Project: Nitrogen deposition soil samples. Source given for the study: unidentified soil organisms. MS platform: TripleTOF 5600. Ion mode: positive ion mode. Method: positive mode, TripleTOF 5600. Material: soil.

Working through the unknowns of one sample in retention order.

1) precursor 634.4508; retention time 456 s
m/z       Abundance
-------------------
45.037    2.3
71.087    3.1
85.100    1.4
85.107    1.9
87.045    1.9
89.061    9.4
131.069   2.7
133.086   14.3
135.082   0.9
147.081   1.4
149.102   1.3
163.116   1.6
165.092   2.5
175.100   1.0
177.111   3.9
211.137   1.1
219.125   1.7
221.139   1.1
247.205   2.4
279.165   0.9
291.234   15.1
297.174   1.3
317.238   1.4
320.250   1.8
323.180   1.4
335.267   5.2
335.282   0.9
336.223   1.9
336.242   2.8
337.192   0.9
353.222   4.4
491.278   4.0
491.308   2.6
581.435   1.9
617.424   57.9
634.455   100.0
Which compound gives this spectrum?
Neutral losses: NH3 to 617.424. [M+NH4]+ of C33H60O10; best candidate, uncertain: Nonoxynol-9, CCCCCCCCCc1ccc(OCCOCCOCCOCCOCCOCCOCCOCCOCCO)cc1.
Possible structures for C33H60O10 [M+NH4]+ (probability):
Nonoxynol-9, CCCCCCCCCc1ccc(OCCOCCOCCOCCOCCOCCOCCOCCOCCO)cc1 (64%)
CCCCCCC(C)(C)c1ccc(OCCOCCOCCOCCOCCOCCOCCOCCOCCO)cc1 (7%)
CCC(C)CCC(CC)c1ccc(OCCOCCOCCOCCOCCOCCOCCOCCOCCO)cc1 (6%)
CCC(C)CC(C)(CC)c1ccc(OCCOCCOCCOCCOCCOCCOCCOCCOCCO)cc1 (4%)
not listed (19%)

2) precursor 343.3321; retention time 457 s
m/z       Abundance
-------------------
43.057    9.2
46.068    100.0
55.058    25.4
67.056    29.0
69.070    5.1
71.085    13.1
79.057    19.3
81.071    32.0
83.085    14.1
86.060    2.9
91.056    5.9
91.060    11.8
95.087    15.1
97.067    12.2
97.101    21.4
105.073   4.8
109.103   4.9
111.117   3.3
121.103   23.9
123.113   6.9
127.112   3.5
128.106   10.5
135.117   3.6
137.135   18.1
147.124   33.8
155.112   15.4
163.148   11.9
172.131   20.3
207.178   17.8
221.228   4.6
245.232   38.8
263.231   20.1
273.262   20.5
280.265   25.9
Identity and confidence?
Fragments with one fitting formula: 97.101 C7H13+, 83.085 C6H11+, 81.071 C6H9+, 71.085 C5H11+, 69.070 C5H9+. Formula: undetermined. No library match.

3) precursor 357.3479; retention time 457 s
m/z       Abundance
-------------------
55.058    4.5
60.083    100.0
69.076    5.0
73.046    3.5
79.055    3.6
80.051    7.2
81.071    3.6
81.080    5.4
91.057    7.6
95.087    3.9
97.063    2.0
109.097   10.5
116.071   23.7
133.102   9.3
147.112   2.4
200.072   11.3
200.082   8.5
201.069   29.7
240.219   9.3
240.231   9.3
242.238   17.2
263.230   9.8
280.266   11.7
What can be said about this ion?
Best ion formula, uncertain: C21H45N2O2+. This spectrum alone may not be enough to confirm it.

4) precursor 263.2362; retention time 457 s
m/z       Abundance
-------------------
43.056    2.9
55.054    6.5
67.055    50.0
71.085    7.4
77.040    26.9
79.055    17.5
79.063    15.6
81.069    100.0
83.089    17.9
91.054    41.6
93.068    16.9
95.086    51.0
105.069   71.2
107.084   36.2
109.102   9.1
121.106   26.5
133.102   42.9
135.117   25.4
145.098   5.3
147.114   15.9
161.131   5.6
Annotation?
Composition C18H31O+; not identified further. A better scan would help confirm this.

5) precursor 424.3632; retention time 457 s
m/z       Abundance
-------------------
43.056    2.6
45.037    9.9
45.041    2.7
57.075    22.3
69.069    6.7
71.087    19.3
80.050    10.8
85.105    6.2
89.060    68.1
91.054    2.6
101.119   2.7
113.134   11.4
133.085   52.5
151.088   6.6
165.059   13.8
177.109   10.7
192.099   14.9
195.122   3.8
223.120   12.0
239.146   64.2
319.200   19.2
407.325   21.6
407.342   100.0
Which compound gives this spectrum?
Composition C22H50NO6+; not identified further. A better scan would help confirm this.

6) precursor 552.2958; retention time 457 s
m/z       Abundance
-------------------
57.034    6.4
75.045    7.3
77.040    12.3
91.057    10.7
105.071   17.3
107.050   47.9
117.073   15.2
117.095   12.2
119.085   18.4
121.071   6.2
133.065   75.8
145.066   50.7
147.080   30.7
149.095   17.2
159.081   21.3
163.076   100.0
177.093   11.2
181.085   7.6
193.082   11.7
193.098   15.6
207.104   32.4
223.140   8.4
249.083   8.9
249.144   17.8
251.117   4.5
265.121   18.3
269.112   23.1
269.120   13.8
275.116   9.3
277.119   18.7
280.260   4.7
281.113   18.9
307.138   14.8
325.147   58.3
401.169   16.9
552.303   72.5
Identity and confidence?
Best ion formula, uncertain: C32H42NO7+.

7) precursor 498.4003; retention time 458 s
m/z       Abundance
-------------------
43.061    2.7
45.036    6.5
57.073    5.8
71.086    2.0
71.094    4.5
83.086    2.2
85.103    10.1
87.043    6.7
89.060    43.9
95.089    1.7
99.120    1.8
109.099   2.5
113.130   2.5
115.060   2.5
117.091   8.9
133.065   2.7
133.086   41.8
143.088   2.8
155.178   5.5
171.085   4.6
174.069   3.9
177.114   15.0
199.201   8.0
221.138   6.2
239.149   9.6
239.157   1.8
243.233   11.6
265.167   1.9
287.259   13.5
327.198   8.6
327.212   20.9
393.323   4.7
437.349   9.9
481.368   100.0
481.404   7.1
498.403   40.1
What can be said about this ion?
Composition C25H56NO8+; not identified further.

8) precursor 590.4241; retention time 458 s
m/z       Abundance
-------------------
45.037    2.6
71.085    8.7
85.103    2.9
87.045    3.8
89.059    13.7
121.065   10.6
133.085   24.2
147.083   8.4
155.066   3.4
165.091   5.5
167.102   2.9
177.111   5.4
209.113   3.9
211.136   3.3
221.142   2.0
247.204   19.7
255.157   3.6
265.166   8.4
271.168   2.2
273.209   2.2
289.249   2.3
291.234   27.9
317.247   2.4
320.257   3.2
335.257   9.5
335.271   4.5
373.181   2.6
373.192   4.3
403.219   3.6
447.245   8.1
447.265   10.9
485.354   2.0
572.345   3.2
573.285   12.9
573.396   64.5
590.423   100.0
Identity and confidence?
Neutral losses: NH3 to 573.396. Tentatively CCCCCCCCCc1ccc(OCCOCCOCCOCCOCCOCCOCCOCCO)cc1 or a related isomer (C31H56O9, [M+NH4]+).
Possible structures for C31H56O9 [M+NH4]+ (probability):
CCCCCCCCCc1ccc(OCCOCCOCCOCCOCCOCCOCCOCCO)cc1 (43%)
CCCCCCC(C)(C)c1ccc(OCCOCCOCCOCCOCCOCCOCCOCCO)cc1 (11%)
CCCCC(CCCC)c1ccc(OCCOCCOCCOCCOCCOCCOCCOCCO)cc1 (4%)
CCC(C)CCC(CC)c1ccc(OCCOCCOCCOCCOCCOCCOCCOCCO)cc1 (4%)
not listed (38%)

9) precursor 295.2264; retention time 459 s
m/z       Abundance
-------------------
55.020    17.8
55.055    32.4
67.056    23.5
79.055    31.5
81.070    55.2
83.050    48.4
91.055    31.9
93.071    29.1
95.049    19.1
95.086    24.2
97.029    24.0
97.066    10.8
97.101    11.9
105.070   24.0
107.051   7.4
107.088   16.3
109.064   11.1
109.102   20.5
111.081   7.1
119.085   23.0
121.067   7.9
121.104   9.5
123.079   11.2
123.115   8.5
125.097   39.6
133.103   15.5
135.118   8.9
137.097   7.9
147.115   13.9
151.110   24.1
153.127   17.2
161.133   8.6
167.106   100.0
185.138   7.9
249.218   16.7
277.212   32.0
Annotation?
C18H31O3+; most likely C18H30O3 as [M+H]+. No structure assigned.

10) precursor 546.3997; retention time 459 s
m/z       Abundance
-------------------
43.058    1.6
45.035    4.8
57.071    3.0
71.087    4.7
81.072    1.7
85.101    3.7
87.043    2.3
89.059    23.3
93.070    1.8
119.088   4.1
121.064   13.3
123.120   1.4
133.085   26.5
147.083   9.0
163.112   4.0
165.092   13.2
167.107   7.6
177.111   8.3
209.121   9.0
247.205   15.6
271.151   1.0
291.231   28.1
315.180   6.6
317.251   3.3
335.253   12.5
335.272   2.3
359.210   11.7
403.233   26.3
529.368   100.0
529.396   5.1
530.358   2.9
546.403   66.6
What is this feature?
C29H56NO8+; most likely C29H52O8 as [M+NH4]+. No structure assigned. Likely class: Benzene and substituted derivatives.
Possible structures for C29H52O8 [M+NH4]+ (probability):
CCCCCCC(C)(C)c1ccc(OCCOCCOCCOCCOCCOCCOCCO)cc1 (31%)
CCCCCCCCCc1ccc(OCCOCCOCCOCCOCCOCCOCCO)cc1 (15%)
CCC(C)CCC(CC)c1ccc(OCCOCCOCCOCCOCCOCCOCCO)cc1 (5%)
CC(C)CCCCCCc1ccc(OCCOCCOCCOCCOCCOCCOCCO)cc1 (4%)
not listed (45%)

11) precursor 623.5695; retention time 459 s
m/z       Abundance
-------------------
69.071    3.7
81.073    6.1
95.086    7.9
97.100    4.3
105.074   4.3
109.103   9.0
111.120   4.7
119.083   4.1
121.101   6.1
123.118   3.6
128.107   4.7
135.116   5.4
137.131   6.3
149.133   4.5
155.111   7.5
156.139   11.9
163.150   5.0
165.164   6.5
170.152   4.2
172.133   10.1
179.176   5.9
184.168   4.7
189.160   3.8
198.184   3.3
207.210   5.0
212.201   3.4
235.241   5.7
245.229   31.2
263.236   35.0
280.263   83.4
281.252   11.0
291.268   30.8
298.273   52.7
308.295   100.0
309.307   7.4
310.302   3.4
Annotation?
Fragments with one fitting formula: 165.164 C12H21+, 163.150 C12H19+, 121.101 C9H13+, 109.103 C8H13+, 95.086 C7H11+. Formula: undetermined. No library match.

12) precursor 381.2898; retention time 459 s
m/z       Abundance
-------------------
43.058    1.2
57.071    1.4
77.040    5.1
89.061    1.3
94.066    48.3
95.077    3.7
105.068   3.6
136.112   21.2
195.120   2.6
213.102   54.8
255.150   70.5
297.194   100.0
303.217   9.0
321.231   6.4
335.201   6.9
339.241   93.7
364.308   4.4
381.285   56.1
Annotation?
Neutral losses: C3H6 to 339.241. Fragments with one fitting formula: 94.066 C6H8N+. Candidate ion formulas, none certain: C25H37N2O+, score 0.76. The first would be C25H36N2O as [M+H]+. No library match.

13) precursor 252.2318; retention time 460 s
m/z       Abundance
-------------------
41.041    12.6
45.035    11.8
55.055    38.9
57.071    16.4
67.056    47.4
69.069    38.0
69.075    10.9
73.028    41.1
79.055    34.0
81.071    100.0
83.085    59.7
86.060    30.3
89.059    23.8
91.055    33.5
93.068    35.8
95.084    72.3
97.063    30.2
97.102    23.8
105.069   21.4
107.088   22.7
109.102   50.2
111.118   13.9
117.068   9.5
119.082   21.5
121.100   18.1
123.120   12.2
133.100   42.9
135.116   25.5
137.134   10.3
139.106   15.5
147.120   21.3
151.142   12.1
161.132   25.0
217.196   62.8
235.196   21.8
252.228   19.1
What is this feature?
Neutral losses: H2O + NH3 to 217.196. Best ion formula, uncertain: C16H30NO+.

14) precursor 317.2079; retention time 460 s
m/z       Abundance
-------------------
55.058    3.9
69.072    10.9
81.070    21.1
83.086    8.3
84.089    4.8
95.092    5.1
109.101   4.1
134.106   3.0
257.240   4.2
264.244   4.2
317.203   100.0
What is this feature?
Fragments with one fitting formula: 109.101 C8H13+, 83.086 C6H11+, 81.070 C6H9+. Formula: undetermined. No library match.

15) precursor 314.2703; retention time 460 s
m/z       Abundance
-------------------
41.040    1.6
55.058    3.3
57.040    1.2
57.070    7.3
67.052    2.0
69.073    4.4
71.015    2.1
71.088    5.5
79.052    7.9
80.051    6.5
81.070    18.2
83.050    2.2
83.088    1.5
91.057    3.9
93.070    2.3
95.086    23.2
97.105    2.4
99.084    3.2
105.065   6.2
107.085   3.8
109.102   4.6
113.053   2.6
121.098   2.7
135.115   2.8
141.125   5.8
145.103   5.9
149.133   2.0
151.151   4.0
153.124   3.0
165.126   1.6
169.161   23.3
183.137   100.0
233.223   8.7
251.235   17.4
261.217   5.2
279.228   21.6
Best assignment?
C18H36NO3+; most likely C18H32O3 as [M+NH4]+. No structure assigned. A better scan would help confirm this.

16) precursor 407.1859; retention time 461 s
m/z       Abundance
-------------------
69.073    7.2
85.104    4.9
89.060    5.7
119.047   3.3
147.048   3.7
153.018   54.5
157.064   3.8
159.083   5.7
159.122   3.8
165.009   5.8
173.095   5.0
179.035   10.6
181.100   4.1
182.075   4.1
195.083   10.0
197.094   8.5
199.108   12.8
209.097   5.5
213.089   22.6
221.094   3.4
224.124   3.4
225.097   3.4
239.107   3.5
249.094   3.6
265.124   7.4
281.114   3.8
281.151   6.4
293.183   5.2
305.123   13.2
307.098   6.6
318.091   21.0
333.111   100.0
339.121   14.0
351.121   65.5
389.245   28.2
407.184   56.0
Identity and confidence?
Neutral losses: C4H8 to 351.121, C5H8 to 339.121. C25H27O5+; most likely C25H26O5 as [M+H]+. No structure assigned.
Possible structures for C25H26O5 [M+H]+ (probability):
Sigmoidin E, CC(C)=CCc1cc(C2CC(=O)c3c(O)cc(O)cc3O2)cc2c1OC(C)(C)C=C2 (46%)
not listed (54%)
